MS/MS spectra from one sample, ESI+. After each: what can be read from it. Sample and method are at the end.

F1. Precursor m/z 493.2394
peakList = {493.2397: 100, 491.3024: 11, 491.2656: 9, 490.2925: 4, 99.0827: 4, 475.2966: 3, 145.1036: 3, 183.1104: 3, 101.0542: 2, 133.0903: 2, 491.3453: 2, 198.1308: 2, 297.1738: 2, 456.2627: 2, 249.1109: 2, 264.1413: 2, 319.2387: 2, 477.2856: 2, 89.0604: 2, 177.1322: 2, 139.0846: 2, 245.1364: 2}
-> Ion formula probably C24H38NaO9+. This ion alone may not settle the call. RT 275 s.

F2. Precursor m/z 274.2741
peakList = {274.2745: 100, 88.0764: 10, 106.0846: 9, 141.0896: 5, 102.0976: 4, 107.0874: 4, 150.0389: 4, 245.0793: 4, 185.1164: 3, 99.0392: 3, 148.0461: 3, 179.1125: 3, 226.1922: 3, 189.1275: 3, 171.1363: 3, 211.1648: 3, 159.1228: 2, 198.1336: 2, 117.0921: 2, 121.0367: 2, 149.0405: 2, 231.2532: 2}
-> Ion formula probably C16H36NO2+. RT 277 s.

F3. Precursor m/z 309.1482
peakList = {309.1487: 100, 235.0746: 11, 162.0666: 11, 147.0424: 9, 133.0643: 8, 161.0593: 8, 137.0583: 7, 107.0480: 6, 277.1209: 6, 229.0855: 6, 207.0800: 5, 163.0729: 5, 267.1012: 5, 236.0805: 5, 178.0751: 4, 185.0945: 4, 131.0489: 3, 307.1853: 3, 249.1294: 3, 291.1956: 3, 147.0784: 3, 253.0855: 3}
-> The ion is C20H21O3+. This scan alone may not settle the call. Confidence 0.94. RT 277 s.
Fragment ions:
- m/z 309.1487 C20H21O3+ (precursor)
- m/z 277.1209 C19H17O2+
- m/z 267.1012 C17H15O3+
- m/z 253.0855 C16H13O3+
- m/z 235.0746 C16H11O2+
- m/z 229.0855 C14H13O3+
- m/z 207.0800 C15H11O+
- m/z 162.0666 C10H10O2+•
- m/z 161.0593 C10H9O2+
- m/z 133.0643 C9H9O+
- m/z 131.0489 C9H7O+
- m/z 107.0480 C7H7O+

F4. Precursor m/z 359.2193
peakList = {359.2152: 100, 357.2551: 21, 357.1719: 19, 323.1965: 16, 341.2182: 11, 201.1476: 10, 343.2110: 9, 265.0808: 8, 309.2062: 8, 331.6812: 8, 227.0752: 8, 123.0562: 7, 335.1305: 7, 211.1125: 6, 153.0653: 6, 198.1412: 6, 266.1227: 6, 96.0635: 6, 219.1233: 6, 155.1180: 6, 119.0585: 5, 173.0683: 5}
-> Low-mass fragments fit 155.1180 C8H15N2O+, 153.0653 C7H9N2O2+. RT 278 s.

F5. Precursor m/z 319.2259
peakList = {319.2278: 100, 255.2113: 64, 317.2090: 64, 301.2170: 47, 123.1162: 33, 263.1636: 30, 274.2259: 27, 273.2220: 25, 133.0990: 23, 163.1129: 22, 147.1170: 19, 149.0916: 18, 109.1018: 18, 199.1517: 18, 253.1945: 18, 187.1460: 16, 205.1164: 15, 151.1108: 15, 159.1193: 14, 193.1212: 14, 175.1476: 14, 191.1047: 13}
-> C20H31O3+; most likely C20H30O3 as [M+H]+. No structure assigned. RT 278 s.

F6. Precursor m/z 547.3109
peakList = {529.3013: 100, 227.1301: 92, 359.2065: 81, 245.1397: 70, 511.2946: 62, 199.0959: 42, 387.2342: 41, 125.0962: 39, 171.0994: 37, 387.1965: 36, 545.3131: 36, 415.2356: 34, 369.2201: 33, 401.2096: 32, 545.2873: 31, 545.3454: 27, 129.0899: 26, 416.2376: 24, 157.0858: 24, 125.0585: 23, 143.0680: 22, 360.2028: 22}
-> Low-mass fragments fit 157.0858 C8H13O3+, 125.0962 C8H13O+. Formula candidates: C28H43N4O7+ (76% of fragment height). RT 278 s.

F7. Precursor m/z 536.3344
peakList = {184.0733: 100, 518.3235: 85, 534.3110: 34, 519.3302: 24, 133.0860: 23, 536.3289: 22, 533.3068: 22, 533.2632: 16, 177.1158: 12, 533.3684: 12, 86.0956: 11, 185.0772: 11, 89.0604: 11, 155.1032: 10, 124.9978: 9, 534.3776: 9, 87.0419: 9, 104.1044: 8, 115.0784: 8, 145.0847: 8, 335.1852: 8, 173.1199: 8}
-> C26H51NO8P+; most likely C26H50NO8P as [M+H]+. No structure assigned. Likely class: Glycerophospholipids. Confidence 0.81. RT 280 s.
Fragment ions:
- m/z 536.3289 C26H51NO8P+ (precursor)
- m/z 518.3235 C26H49NO7P+
- m/z 184.0733 C5H15NO4P+
- m/z 145.0847 C7H13O3+
- m/z 133.0860 C6H13O3+
- m/z 89.0604 C4H9O2+
- m/z 86.0956 C5H12N+

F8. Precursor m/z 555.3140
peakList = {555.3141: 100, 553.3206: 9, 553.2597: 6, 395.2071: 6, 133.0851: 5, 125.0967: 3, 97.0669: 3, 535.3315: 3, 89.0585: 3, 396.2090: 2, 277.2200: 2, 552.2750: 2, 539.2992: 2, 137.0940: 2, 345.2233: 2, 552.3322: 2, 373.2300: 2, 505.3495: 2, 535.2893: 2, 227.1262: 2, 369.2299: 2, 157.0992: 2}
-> Ion formula probably C27H48NaO10+. This ion alone may not settle the call. RT 282 s.

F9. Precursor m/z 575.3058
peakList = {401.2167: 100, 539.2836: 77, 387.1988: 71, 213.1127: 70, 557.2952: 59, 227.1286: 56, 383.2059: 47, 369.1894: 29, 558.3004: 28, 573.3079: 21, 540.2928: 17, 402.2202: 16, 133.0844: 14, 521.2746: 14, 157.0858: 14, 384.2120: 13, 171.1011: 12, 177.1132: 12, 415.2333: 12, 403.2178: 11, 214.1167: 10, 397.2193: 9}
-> Ion formula probably C28H47O12+. This scan alone may not settle the call. Confidence 0.81. RT 282 s.
Fragment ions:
- m/z 557.2952 C28H45O11+
- m/z 540.2928 C28H44O10+•
- m/z 539.2836 C28H43O10+
- m/z 521.2746 C28H41O9+
- m/z 415.2333 C21H35O8+
- m/z 403.2178 C16H35O11+
- m/z 401.2167 C20H33O8+
- m/z 383.2059 C20H31O7+
- m/z 369.1894 C19H29O7+
- m/z 213.1127 C11H17O4+
- m/z 171.1011 C9H15O3+
- m/z 157.0858 C8H13O3+

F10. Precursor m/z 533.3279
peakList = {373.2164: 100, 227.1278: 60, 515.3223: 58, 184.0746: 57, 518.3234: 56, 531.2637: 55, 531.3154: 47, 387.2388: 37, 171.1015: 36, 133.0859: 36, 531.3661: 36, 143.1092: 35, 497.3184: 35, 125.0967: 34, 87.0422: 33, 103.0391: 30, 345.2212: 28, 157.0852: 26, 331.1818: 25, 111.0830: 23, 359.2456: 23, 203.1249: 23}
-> Low-mass fragments fit 171.1015 C9H15O3+, 133.0859 C6H13O3+, 103.0391 C4H7O3+. Possible markers: 133.0859 (polyethylene glycol unit). RT 283 s.

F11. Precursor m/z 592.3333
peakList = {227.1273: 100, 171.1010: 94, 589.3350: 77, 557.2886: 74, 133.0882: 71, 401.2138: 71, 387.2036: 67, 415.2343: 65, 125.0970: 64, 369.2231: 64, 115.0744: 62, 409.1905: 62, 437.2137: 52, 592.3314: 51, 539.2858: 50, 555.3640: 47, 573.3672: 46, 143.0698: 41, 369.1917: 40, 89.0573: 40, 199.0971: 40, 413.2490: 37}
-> Ion formula probably C28H50NO12+. This scan alone may not settle the call. RT 283 s.

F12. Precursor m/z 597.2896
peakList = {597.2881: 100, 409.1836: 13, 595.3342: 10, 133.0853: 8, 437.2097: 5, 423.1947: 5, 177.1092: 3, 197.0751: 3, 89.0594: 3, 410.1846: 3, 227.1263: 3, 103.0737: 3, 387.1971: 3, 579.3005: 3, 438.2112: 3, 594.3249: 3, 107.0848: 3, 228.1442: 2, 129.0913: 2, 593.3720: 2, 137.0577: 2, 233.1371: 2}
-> Ion formula probably C28H46NaO12+. This scan alone may not settle the call. RT 284 s.

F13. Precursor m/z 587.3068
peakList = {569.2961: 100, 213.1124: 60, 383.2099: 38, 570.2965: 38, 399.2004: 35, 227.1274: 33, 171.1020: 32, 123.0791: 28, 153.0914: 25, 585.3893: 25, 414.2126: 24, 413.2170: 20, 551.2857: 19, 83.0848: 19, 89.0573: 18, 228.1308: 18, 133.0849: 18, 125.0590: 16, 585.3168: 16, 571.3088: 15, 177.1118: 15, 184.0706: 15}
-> Precursor loses H2O to 569.2961, 2 H2O to 551.2857. Low-mass fragments fit 83.0848 C6H11+. RT 285 s.

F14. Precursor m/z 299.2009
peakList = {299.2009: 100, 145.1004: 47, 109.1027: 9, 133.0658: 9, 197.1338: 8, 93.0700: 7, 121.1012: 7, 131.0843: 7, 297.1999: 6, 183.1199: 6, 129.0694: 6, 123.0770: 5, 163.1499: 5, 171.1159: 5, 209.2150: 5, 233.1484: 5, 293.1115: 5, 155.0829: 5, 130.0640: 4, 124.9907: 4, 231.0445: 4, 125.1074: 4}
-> Ion formula probably C20H27O2+. Confidence 0.60. RT 285 s.
Fragment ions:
- m/z 299.2009 C20H27O2+ (precursor)
- m/z 171.1159 C13H15+
- m/z 145.1004 C11H13+
- m/z 131.0843 C10H11+
- m/z 129.0694 C10H9+
- m/z 121.1012 C9H13+
- m/z 93.0700 C7H9+

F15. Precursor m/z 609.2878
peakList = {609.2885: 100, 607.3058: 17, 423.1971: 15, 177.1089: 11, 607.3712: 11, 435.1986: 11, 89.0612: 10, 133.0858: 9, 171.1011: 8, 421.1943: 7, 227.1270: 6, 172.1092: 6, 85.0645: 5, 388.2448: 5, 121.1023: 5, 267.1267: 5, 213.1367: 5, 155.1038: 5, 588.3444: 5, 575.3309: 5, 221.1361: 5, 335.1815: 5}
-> Low-mass fragments fit 171.1011 C9H15O3+, 133.0858 C6H13O3+, 85.0645 C5H9O+. Possible markers: 133.0858 (polyethylene glycol unit). RT 286 s.

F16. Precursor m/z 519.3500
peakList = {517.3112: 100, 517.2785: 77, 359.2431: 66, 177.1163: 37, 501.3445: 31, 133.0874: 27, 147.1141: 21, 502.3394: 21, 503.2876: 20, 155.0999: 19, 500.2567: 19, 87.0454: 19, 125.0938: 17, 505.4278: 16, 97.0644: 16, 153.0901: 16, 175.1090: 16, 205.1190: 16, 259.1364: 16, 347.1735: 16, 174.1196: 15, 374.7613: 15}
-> Ion formula probably C27H51O9+. This scan alone may not settle the call. RT 287 s.

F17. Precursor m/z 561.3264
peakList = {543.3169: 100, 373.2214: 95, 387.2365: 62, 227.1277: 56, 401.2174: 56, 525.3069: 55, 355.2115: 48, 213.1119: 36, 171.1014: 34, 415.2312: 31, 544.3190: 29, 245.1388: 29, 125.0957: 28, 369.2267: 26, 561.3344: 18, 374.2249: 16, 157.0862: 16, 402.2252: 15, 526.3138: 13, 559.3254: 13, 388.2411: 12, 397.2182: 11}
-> Ion formula probably C28H49O11+. RT 288 s.
Fragment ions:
- m/z 543.3169 C28H47O10+
- m/z 526.3138 C28H46O9+•
- m/z 415.2312 C21H35O8+
- m/z 402.2252 C20H34O8+•
- m/z 401.2174 C20H33O8+
- m/z 387.2365 C20H35O7+
- m/z 373.2214 C19H33O7+
- m/z 369.2267 C20H33O6+
- m/z 355.2115 C19H31O6+
- m/z 245.1388 C12H21O5+
- m/z 227.1277 C12H19O4+
- m/z 213.1119 C11H17O4+
- m/z 171.1014 C9H15O3+
- m/z 157.0862 C8H13O3+
- m/z 125.0957 C8H13O+

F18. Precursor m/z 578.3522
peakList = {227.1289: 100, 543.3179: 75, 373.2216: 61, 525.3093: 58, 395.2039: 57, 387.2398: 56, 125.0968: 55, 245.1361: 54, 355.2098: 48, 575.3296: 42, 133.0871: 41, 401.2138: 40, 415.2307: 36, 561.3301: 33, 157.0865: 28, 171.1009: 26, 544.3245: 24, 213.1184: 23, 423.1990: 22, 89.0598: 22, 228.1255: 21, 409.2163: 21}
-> The ion is C28H52NO11+. This scan alone may not settle the call. RT 288 s.

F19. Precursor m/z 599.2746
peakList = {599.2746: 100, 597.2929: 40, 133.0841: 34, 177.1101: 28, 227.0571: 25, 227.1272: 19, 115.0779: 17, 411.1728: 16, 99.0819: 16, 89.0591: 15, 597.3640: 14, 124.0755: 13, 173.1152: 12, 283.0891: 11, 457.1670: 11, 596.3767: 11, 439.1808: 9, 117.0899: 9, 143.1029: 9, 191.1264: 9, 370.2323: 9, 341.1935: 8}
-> Low-mass fragments fit 124.0755 C7H10NO+, 89.0591 C4H9O2+. Possible markers: 89.0591 (polyethylene glycol unit). RT 288 s.

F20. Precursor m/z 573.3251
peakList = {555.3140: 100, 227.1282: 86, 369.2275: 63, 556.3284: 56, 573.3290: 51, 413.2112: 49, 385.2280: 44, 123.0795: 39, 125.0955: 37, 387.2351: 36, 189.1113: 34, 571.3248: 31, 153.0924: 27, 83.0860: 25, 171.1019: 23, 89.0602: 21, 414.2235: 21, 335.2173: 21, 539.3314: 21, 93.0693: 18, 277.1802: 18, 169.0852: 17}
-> Ion formula probably C29H49O11+. This ion alone may not settle the call. Confidence 0.51. RT 290 s.
Fragment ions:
- m/z 555.3140 C29H47O10+
- m/z 414.2235 C21H34O8+•
- m/z 369.2275 C20H33O6+
- m/z 277.1802 C17H25O3+
- m/z 227.1282 C12H19O4+
- m/z 189.1113 C9H17O4+
- m/z 171.1019 C9H15O3+
- m/z 169.0852 C9H13O3+
- m/z 125.0955 C8H13O+
- m/z 123.0795 C8H11O+
- m/z 93.0693 C7H9+
- m/z 89.0602 C4H9O2+
- m/z 83.0860 C6H11+

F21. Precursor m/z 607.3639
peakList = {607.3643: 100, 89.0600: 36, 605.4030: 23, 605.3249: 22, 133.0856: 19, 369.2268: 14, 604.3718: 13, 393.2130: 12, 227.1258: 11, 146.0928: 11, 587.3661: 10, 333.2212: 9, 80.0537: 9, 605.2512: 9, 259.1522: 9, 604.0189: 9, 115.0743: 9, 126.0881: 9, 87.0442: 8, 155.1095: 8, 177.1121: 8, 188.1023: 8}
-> Ion formula probably C28H56NaO12+. This ion alone may not settle the call. RT 290 s.

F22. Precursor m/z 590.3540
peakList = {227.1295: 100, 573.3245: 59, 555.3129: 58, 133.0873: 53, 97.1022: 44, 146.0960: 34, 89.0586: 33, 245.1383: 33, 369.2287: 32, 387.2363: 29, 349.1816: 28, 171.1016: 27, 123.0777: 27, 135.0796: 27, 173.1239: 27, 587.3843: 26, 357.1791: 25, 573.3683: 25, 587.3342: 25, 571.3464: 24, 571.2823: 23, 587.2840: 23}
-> The ion is C29H52NO11+. This scan alone may not settle the call. RT 290 s.
